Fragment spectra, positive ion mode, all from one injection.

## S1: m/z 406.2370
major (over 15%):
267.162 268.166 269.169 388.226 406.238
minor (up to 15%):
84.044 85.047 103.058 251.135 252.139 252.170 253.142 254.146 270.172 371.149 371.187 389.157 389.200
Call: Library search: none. Formula candidates: C18H36N3O5S+ 0.42. Mass differences fit H2O to 388.226. Small ions: 84.044 C4H6NO+. RT = 380 s

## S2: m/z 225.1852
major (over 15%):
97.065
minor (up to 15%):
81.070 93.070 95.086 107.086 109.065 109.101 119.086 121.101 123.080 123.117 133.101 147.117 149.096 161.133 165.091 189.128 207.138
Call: Ion C14H25O2+, likely [M+H]+ of C14H24O2; structure open. Confidence 0.87. RT = 397 s.
Peaks:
  81.070 C6H9+ (C8H16O2 lost)
  93.070 C7H9+ (C7H16O2 lost)
  95.086 C7H11+ (C7H14O2 lost)
  97.065 C6H9O+ (C8H16O lost)
  107.086 C8H11+ (C6H14O2 lost)
  109.065 C7H9O+ (C7H16O lost)
  109.101 C8H13+ (C6H12O2 lost)
  119.086 C9H11+ (C5H14O2 lost)
  121.101 C9H13+ (C5H12O2 lost)
  123.080 C8H11O+ (C6H14O lost)
  123.117 C9H15+ (C5H10O2 lost)
  147.117 C11H15+ (C3H10O2 lost)
  161.133 C12H17+ (C2H8O2 lost)

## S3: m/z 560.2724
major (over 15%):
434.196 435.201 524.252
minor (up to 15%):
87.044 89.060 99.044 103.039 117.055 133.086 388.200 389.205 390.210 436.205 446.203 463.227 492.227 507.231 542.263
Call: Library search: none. Formula: undetermined. Mass differences fit H2O to 542.263, 2 H2O to 524.252. Small ions: 133.086 C6H13O3+, 99.044 C5H7O2+, 89.060 C4H9O2+, 87.044 C4H7O2+. RT = 392 s

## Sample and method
Source given for the study: environmental samples
Instrument: Q Exactive
Study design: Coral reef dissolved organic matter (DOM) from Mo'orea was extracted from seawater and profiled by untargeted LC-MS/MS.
Method: Q Exactive LC-MS/MS, PPL extract
Setting: coral reef, Mo'orea
Material: seawater DOM (PPL extract)
Study: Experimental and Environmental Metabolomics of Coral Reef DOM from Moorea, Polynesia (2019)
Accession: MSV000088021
